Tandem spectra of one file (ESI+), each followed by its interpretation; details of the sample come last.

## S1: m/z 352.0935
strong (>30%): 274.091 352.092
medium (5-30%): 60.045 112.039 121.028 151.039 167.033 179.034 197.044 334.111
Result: Tentative formulas, best first: C16H16F2N3O2S+ (score 0.89, explains 82%). The first would be C16H15F2N3O2S as [M+H]+. If C16H16F2N3O2S+: fragments: 197.044 C7H11F2O2S+, 179.034 C7H9F2OS+, 151.039 C6H9F2S+, 121.028 C7H5O2+, 112.039 C5H6NO2+, 60.045 C2H6NO+. Eluted at 2.8 min.

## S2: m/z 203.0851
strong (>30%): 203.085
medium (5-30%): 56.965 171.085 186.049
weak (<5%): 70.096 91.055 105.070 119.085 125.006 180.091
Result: Not annotated. Eluted at 2.7 min.

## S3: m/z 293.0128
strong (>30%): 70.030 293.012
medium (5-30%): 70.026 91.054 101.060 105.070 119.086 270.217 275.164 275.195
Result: Ion formula C9H10N4NaO2S2+; adduct and structure open. Another ion of the same compound would help confirm this. Eluted at 2.7 min.

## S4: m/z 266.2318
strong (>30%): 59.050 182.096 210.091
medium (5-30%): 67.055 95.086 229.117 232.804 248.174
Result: By mass alone: 59.050 C3H7O+. Eluted at 2.6 min.

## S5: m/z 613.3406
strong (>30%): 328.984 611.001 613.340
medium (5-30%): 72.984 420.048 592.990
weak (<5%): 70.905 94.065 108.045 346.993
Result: Ion formula C26H54NaO14+; adduct and structure open. Another ion of the same compound would help confirm this. Much of the strong signal is not assigned to this ion. Eluted at 2.2 min.

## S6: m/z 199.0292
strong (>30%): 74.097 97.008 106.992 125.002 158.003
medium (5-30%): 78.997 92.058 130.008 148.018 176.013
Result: Unassigned. Eluted at 2.9 min.

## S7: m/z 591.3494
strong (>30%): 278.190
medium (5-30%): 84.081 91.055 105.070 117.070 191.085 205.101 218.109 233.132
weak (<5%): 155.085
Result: By mass alone: 117.070 C9H9+, 105.070 C8H9+, 91.055 C7H7+, 84.081 C5H10N+. Possible markers: 91.055 (benzyl or tropylium). Eluted at 2.5 min.

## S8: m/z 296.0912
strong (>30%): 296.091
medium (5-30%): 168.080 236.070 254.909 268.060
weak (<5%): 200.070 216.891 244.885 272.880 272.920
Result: Losses from the precursor: C2H4 to 268.060, C2H4O2 to 236.070. Eluted at 1.9 min.

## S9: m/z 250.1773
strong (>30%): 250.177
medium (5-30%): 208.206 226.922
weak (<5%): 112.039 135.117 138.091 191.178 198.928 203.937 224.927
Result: Ion formula C13H25NNaO2+; adduct and structure open. Another ion of the same compound would help confirm this. Eluted at 2.8 min.

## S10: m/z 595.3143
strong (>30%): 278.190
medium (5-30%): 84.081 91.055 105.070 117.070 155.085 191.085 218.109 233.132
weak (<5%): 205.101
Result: By mass alone: 155.085 C12H11+, 117.070 C9H9+, 105.070 C8H9+, 91.055 C7H7+, 84.081 C5H10N+. Possible markers: 91.055 (benzyl or tropylium). Eluted at 2.5 min.

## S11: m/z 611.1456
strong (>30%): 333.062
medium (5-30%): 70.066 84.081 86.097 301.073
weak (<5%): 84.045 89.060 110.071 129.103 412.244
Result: By mass alone: 86.097 C5H12N+, 84.081 C5H10N+, 70.066 C4H8N+. Possible markers: 84.081 (lysine or pipecolate immonium). Eluted at 2.4 min.

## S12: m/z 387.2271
strong (>30%): 74.097 [C4H12N+] 268.096 286.107 [C16H16NO4+]
medium (5-30%): 212.107 [C14H14NO+] 314.138 [C18H20NO4+]
weak (<5%): 64.970 70.066 [C4H8N+] 280.998 332.896 364.273
Result: Ion C22H31N2O4+, likely [M+H]+ of C22H30N2O4; structure open. Estimated probability 0.88. Eluted at 2.8 min.

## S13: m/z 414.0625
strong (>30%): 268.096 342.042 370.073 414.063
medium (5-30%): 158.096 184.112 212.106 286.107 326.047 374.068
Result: Losses from the precursor: CO2 to 370.073. Tentative formulas, best first: C12H20N3O9S2+ (score 0.60, explains 96%). The first would be C12H19N3O9S2 as [M+H]+. If C12H20N3O9S2+: fragments: 370.073 C11H20N3O7S2+, 342.042 C9H16N3O7S2+, 326.047 C9H16N3O6S2+, 268.096 C8H18N3O5S+, 158.096 C11H12N+. Eluted at 2.7 min.

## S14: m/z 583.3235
strong (>30%): 98.985 [H4O4P+] 155.010 [C3H8O5P+] 341.304 [C21H41O3+]
medium (5-30%): 57.071 [C4H9+] 67.055 [C5H7+] 71.086 [C5H11+] 81.070 [C6H9+] 85.102 [C6H13+] 95.086 [C7H11+] 267.268 [C18H35O+]
Result: Probably LPI 18:0, C27H53O12P, as [M+H-H2O]+. Estimated probability 0.85. Eluted at 2.9 min.

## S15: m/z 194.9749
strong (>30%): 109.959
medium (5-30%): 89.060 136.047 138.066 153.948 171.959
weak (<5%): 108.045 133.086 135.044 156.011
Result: No annotation. Eluted at 2.2 min.

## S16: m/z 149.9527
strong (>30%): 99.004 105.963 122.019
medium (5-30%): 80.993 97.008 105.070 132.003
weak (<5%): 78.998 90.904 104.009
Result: Likely inorganic or metal-containing ion. A better scan would help confirm this. Estimated probability 0.78. Eluted at 1.6 min.

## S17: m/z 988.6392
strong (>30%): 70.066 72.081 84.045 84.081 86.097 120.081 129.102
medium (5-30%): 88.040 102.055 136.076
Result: By mass alone: 120.081 C8H10N+, 102.055 C4H8NO2+, 88.040 C3H6NO2+, 86.097 C5H12N+, 84.081 C5H10N+, 84.045 C4H6NO+, 72.081 C4H10N+, 70.066 C4H8N+. Possible markers: 120.081 (phenylalanine immonium), 86.097 (leucine or isoleucine immonium), 84.081 (lysine or pipecolate immonium). Eluted at 2.6 min.

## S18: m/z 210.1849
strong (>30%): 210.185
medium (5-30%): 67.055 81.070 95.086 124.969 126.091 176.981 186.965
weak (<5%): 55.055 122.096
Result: Tentative composition C13H24NO+. Eluted at 2.6 min.

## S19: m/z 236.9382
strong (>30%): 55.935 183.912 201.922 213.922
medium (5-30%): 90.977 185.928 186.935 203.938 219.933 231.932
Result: Likely inorganic or metal-containing ion. Estimated probability 0.80. Eluted at 1.8 min.

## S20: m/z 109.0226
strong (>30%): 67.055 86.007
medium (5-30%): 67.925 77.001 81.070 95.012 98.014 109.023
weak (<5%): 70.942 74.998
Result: No confident match or formula. Eluted at 2.9 min.

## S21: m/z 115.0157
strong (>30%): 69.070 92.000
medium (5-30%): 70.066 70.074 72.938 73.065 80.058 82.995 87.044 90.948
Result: No annotation. Eluted at 2.6 min.

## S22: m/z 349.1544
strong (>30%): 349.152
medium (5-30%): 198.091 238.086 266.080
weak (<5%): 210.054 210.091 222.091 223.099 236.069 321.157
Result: Tentative formulas, best first: C21H21N2O3+ (score 0.89, explains 76%). The first would be C21H20N2O3 as [M+H]+. If C21H21N2O3+: fragment formulas: 266.080 C16H12NO3+, 238.086 C15H12NO2+, 222.091 C15H12NO+, 210.091 C14H12NO+, 198.091 C13H12NO+. Eluted at 2.2 min.

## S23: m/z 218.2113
strong (>30%): 194.943 218.211 [precursor]
medium (5-30%): 70.066 88.076 106.087 176.933 200.201 [C12H26NO+]
weak (<5%): 57.071 [C4H9+] 102.091 176.972
Result: Tentative composition C12H28NO2+. This spectrum alone may not be enough to confirm it. Estimated probability 0.83. Eluted at 2.3 min.

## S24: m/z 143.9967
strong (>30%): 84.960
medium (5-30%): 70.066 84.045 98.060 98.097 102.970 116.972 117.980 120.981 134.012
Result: Likely inorganic or metal-containing ion. A better scan would help confirm this. Estimated probability 0.78. Eluted at 1.6 min.

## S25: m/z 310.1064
strong (>30%): 238.086 [C15H12NO2+] 310.106 [precursor]
medium (5-30%): 182.060 [C12H8NO+] 210.055 [C13H8NO2+] 210.090 282.075 [C16H12NO4+]
Result: Tentative composition C18H16NO4+. Estimated probability 0.58. Eluted at 2.1 min.

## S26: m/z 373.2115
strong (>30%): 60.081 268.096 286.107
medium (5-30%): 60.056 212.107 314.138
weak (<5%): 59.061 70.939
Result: Losses from the precursor: C3H9N to 314.138. Tentative formulas, best first: C21H29N2O4+ (score 0.59, explains 73%). The first would be C21H28N2O4 as [M+H]+. If C21H29N2O4+: main product ions: 314.138 C18H20NO4+, 286.107 C16H16NO4+, 212.107 C14H14NO+, 60.081 C3H10N+. Eluted at 2.7 min.

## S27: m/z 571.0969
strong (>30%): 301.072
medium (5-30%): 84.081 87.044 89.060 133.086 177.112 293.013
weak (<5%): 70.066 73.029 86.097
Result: By mass alone: 133.086 C6H13O3+, 89.060 C4H9O2+, 87.044 C4H7O2+, 84.081 C5H10N+. Possible markers: 89.060 (polyethylene glycol unit). Eluted at 2.3 min.

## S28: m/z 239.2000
strong (>30%): 81.070 [C6H9+] 89.060 91.055 [C7H7+]
medium (5-30%): 57.071 [C4H9+] 69.070 [C5H9+] 83.086 [C6H11+] 95.086 [C7H11+] 109.101 [C8H13+] 133.086 198.001
Result: Ion C15H27O2+, likely [M+H]+ of C15H26O2; structure open. Estimated probability 0.90. Eluted at 2.9 min.

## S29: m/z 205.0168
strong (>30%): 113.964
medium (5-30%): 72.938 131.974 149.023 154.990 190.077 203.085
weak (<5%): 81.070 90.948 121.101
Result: Likely inorganic or metal-containing ion. Estimated probability 0.80. Eluted at 2.9 min.

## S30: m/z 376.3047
strong (>30%): 89.060 95.086 [C7H11+] 107.086 [C8H11+] 109.101 [C8H13+] 135.117 [C10H15+] 151.096 [C6H15O4+] 191.179 [C14H23+]
medium (5-30%): 93.070 [C7H9+] 121.101 [C9H13+] 153.127 [C10H17O+]
Result: Ion C20H42NO5+, likely [M+NH4]+ of C20H38O5; structure open. Estimated probability 0.88. Eluted at 2.8 min.

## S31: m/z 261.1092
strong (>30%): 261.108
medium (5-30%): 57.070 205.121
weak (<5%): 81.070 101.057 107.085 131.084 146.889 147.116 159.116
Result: By mass alone: 107.085 C8H11+, 81.070 C6H9+, 57.070 C4H9+. Eluted at 2.6 min.

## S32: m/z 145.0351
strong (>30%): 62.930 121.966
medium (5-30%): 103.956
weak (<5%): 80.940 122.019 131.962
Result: Likely inorganic or metal-containing ion. A better scan would help confirm this. Estimated probability 0.78. Eluted at 2.5 min.

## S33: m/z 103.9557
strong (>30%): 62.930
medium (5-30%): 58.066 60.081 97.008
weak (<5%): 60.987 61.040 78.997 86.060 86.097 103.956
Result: No annotation. Eluted at 1.9 min.

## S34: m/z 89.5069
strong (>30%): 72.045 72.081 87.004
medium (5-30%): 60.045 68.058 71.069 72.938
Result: No annotation. Eluted at 2.5 min.

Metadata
Mass spectrometer: q-exactive plus
Run type: standard
Dataset: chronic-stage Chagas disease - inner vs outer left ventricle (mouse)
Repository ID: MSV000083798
